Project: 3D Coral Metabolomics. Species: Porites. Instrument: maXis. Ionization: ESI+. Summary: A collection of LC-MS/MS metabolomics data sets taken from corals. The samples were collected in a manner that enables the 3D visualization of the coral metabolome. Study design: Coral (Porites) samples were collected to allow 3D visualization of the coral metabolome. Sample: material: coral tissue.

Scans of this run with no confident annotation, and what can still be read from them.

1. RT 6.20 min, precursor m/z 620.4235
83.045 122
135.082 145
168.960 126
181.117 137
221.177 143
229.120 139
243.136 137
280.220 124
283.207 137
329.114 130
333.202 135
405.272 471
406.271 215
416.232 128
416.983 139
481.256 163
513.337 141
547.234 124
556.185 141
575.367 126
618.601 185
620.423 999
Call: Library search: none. Formula: undetermined. Mass differences fit C2H7N to 575.367.

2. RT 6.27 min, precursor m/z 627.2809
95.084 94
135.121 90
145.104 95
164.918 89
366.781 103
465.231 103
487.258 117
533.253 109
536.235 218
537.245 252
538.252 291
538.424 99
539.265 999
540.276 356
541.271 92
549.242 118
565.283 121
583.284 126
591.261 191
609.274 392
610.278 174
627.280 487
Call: Best ion formula, uncertain: C35H39N4O7+.
Peak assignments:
- m/z 536.235 C29H34N3O7+ (loss of C6H5N)
- m/z 538.252 C29H36N3O7+ (loss of C6H3N)
- m/z 539.265 C32H35N4O4+ (loss of C3H4O3)
- m/z 540.276 C34H38NO5+ (loss of CHN3O2)
- m/z 549.242 C34H33N2O5+ (loss of CH6N2O2)
- m/z 565.283 C34H37N4O4+ (loss of CH2O3)
- m/z 591.261 C35H35N4O5+ (loss of 2 H2O)
- m/z 609.274 C35H37N4O6+ (loss of H2O)
- m/z 627.280 C35H39N4O7+ precursor
Ranked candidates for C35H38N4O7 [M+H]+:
- CCC1c2cc3[nH]c4c(c3C)C(=O)C(O)(C(=O)OC)c4c3nc(cc4[nH]c(cc(n2)C1C)c(C(C)=O)c4C)C(C)C3CCC(=O)O: 0.16
- CCC1c2cc3[nH]c4c(c3C)C(=O)C(C(=O)OC)c4c3nc(cc4[nH]c(cc(n2)C1C)c(C(C)=O)c4C)C(C)C3C(O)CC(=O)O (in silico): 0.05
- CCC1c2cc3[nH]c4c(c3C)C(=O)C(C(=O)OC)c4c3[nH]c(cc4nc(cc(n2)C1C)C(C(C)=O)=C4C)C(C)C3C(O)CC(=O)O (in silico): 0.04
- something else: 0.75

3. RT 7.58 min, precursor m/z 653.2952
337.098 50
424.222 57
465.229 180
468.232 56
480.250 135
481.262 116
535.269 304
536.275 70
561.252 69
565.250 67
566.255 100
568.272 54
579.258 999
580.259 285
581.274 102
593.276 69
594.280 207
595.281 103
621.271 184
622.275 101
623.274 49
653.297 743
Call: Ion C37H41N4O7+, likely [M+H]+ of C37H40N4O7; structure open.
Peak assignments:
- m/z 337.098 C22H13N2O2+
- m/z 424.222 C24H30N3O4+
- m/z 468.232 C34H30NO+ (loss of C3H11N3O6)
- m/z 561.252 C34H33N4O4+ (loss of C3H8O3)
- m/z 566.255 C35H36NO6+ (loss of C2H5N3O)
- m/z 568.272 C35H38NO6+ (loss of C2H3N3O)
- m/z 579.258 C34H35N4O5+ (loss of C3H6O2)
- m/z 581.274 C34H37N4O5+ (loss of C3H4O2)
- m/z 593.276 C35H37N4O5+ (loss of C2H4O2)
- m/z 621.271 C36H37N4O6+ (loss of CH4O)
- m/z 653.297 C37H41N4O7+ precursor
Ranked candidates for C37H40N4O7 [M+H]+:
- C=Cc1c2[nH]c(c1C)C=C1N=C(C(=C(O)C(=O)OC)C3=NC(=CC4=NC(=C2)C(C)=C4CC)C(C)=C3C(=O)OC)C(CCC(=O)OC)C1C: 0.12
- something else: 0.88

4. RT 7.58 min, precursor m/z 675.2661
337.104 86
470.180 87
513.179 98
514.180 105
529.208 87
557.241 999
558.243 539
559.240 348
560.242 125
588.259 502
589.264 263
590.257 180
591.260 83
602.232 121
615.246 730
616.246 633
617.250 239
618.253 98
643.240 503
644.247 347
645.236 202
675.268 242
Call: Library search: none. Formula: undetermined. Mass differences fit CH4O to 643.240, C2H4O2 to 615.246, C3H2O3 to 589.264.

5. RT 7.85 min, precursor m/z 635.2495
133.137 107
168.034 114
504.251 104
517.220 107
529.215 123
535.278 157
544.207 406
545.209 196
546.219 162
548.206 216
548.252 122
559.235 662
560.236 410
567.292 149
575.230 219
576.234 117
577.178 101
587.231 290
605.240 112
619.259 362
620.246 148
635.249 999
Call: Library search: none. Formula: undetermined. Mass differences fit CH2O to 605.240, C2H4O2 to 575.230.

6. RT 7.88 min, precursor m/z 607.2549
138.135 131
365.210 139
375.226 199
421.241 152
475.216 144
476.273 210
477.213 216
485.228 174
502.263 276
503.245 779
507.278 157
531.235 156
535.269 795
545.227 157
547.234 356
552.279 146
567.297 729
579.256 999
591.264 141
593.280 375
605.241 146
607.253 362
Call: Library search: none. Formula: undetermined. Mass differences fit C2H4O2 to 547.234, C5H8O4 to 475.216.

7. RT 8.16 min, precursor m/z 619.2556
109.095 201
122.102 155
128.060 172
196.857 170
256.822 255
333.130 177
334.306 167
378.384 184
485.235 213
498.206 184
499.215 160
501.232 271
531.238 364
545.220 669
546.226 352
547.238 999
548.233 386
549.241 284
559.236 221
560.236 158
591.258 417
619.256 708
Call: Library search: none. Formula: undetermined. Mass differences fit CO to 591.258, C2H4O2 to 559.236.

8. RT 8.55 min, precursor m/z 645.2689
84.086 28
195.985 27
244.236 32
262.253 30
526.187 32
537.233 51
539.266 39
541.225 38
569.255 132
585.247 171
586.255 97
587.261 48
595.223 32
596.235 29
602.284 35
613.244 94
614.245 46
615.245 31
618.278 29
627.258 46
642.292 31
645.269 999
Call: Best ion formula, uncertain: C36H38N4NaO6+. This ion alone may not settle the call.
Peak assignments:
- m/z 195.985 C5H3NNaO6+
- m/z 537.233 C31H34N2NaO5+ (loss of C5H4N2O)
- m/z 585.247 C34H34N4NaO4+ (loss of C2H4O2)
- m/z 613.244 C35H34N4NaO5+ (loss of CH4O)
- m/z 627.258 C36H36N4NaO5+ (loss of H2O)
- m/z 645.269 C36H38N4NaO6+ precursor

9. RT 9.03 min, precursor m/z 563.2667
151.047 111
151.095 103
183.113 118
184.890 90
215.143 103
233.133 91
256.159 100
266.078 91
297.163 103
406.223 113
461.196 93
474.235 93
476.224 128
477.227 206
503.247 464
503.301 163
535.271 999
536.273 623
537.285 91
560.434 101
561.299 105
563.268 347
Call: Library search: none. Formula: undetermined. Mass differences fit CO to 535.271, C2H4O2 to 503.247.

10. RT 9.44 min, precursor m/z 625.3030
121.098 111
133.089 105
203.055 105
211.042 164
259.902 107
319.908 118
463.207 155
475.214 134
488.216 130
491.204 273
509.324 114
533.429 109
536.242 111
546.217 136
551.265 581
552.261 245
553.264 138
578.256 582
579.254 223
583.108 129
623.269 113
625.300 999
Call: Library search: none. Formula: undetermined.
